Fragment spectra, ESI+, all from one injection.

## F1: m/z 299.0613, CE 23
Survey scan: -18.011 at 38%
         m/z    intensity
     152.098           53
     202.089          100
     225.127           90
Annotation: Tentative composition C12H16N2O3PS+. Retention 23.6 min.

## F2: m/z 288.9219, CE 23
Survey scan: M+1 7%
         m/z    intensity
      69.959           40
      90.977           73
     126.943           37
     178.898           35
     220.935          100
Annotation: Reads as inorganic or metal-containing ion. Confidence 0.65. Retention 23.7 min.

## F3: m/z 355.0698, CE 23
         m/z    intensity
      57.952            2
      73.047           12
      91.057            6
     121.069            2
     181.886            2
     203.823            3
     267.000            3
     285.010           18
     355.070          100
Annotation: Reads as siloxane background ion. Confidence 0.95. Retention 23.7 min.

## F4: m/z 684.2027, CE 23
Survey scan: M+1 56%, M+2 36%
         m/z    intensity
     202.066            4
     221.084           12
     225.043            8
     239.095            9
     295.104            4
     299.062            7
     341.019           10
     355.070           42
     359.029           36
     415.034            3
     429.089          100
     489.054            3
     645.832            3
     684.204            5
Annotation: Reads as siloxane background ion. Confidence 0.95. Retention 23.7 min.

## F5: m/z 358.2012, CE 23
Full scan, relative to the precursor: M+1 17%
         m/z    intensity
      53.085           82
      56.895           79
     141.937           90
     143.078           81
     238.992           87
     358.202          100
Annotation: Tentative composition C21H28NO4+. A better scan would help confirm this. Much of the strong signal is not assigned to this ion. Retention 23.7 min.

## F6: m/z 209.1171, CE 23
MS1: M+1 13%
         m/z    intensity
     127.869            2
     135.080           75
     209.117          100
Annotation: Ion formula C12H17O3+; adduct and structure open. A better scan would help confirm this. Confidence 0.96. Retention 23.7 min.
Peaks: 135.080: C9H11O+; 209.117: C12H17O3+ (precursor)

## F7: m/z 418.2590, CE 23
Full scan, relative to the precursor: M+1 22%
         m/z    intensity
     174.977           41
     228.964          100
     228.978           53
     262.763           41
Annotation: Tentative composition C24H36NO5+. A better scan would help confirm this. Much of the strong signal is not assigned to this ion. Retention 23.7 min.

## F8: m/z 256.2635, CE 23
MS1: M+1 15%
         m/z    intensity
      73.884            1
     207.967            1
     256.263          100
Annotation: Tentative composition C16H34NO+. Another ion of the same compound would help confirm this. Retention 23.7 min.

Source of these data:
Source: Homo sapiens
Acquired on: Thermo Orbitrap Exploris 240
Study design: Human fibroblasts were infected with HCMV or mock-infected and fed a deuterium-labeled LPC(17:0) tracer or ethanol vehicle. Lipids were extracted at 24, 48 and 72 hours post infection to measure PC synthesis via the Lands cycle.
Strain: HFF-hTERT fibroblasts
Time: 48 hours post infection
Material: cultured fibroblast cells
Treatment: mock infection
Sample: chromatography: Reversed phase; Phenomenex Kinetex C18 (100 x 2.1mm,2.6um)
Dataset: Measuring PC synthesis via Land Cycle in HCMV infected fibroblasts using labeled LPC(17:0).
